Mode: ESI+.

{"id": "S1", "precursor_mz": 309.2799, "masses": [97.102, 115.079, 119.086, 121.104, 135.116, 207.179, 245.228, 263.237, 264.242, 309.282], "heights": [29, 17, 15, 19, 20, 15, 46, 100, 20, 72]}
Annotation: Probably FA 18:2 ethyl ester, C20H36O2, as [M+H]+. RT 9.8 min.
Fragment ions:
- m/z 97.102 C7H13+
- m/z 119.086 C9H11+
- m/z 135.116 C10H15+
- m/z 245.228 C18H29+ loss of C2H8O2
- m/z 263.237 C18H31O+ loss of C2H6O
- m/z 309.282 C20H37O2+ (precursor)

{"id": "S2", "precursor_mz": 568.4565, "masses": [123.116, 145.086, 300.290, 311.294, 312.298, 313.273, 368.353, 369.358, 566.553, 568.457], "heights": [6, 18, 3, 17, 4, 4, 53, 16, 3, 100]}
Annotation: Ion C33H62NO6+, likely [M+H]+ of C33H61NO6; structure open. RT 9.6 min.
Ranked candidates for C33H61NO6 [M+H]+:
- CCCCCCCCCCCCCCCCCC(=O)OCCN1C(C)(C)CC(OC(=O)CCC(=O)O)CC1(C)C (in silico) (0.21)
- not listed (0.79)
Fragment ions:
- m/z 123.116 C9H15+
- m/z 145.086 C7H13O3+
- m/z 300.290 C18H38NO2+
- m/z 311.294 C20H39O2+
- m/z 313.273 C19H37O3+
- m/z 368.353 C23H46NO2+
- m/z 568.457 C33H62NO6+ (precursor)

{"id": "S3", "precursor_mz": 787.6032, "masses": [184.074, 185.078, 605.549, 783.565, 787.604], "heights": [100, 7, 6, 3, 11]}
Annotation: Composition C44H85NO8P+; not identified further. What was isolated is the M+1 isotope of that ion. RT 9.5 min.

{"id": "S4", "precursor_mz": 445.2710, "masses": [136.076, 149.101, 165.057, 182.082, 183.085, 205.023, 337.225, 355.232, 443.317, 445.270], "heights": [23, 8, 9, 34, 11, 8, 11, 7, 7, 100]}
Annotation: Unassigned. RT 9.4 min.

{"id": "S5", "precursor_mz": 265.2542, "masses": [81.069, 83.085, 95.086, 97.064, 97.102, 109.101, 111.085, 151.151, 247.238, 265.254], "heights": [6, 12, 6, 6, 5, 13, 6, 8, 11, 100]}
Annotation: Composition C18H33O+; not identified further. May be an in-source fragment. RT 9.8 min.

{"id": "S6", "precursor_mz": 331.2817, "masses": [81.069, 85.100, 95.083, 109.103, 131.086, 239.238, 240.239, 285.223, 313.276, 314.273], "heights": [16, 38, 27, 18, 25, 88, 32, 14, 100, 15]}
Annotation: A weak lead: MG 16:0, C19H38O4, [M+H]+. A better scan would help confirm this. RT 9.6 min.
Fragment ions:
- m/z 81.069 C6H9+
- m/z 109.103 C8H13+
- m/z 131.086 C10H11+
- m/z 239.238 C16H31O+ loss of C3H8O3
- m/z 313.276 C19H37O3+ loss of H2O

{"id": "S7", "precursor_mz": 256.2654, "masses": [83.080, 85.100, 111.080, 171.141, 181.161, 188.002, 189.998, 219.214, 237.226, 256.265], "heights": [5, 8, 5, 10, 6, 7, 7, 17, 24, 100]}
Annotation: Composition C16H34NO+; not identified further. A better scan would help confirm this. RT 9.4 min.

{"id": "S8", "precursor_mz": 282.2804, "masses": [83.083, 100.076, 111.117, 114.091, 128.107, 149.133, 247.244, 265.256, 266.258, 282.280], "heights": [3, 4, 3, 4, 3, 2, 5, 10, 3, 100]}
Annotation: Ion C18H36NO+, likely [M+H]+ of C18H35NO; structure open. Likely class: Fatty Acyls. RT 9.6 min.
Fragment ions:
- m/z 100.076 C5H10NO+
- m/z 111.117 C8H15+
- m/z 114.091 C6H12NO+
- m/z 128.107 C7H14NO+
- m/z 149.133 C11H17+
- m/z 247.244 C18H31+ loss of H2O + NH3
- m/z 282.280 C18H36NO+ (precursor)

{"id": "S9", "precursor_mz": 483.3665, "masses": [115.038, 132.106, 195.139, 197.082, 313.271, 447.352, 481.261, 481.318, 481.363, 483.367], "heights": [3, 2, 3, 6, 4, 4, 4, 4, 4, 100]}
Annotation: Unknown. RT 9.6 min.

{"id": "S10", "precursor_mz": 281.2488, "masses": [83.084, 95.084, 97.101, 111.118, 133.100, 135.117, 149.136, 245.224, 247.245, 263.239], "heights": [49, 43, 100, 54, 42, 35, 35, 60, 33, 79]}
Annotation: Probably FA 18:2, C18H32O2, as [M+H]+. A better scan would help confirm this. RT 9.8 min.
Fragment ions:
- m/z 97.101 C7H13+
- m/z 111.118 C8H15+
- m/z 135.117 C10H15+
- m/z 263.239 C18H31O+ loss of H2O

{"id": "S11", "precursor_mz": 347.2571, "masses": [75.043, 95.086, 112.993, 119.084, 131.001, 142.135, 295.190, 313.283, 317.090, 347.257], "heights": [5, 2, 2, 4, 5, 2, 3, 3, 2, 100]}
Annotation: Small ions: 95.086 C7H11+. RT 9.4 min.

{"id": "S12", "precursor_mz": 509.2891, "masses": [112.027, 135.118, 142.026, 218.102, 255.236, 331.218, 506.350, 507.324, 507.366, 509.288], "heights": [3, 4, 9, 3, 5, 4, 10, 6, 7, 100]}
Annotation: Best ion formula, uncertain: C29H42NaO6+. A better scan would help confirm this. RT 9.6 min.

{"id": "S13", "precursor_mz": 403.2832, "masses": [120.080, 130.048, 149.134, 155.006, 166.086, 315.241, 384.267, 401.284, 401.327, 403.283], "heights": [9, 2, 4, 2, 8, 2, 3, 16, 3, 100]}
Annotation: Small ions: 149.134 C11H17+. RT 9.5 min.

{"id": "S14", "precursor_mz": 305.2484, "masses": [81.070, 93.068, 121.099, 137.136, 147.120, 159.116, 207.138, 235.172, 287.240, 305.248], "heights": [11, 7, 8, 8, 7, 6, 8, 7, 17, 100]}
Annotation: Composition C20H33O2+; not identified further. RT 9.7 min.

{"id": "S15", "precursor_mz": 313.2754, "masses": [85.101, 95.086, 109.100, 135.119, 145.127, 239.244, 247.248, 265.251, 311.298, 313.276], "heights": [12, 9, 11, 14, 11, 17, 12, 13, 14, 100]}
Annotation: Best ion formula, uncertain: C19H37O3+. A better scan would help confirm this. RT 9.4 min.

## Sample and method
Sample origin: Mus musculus
Instrument: maXis
Preparation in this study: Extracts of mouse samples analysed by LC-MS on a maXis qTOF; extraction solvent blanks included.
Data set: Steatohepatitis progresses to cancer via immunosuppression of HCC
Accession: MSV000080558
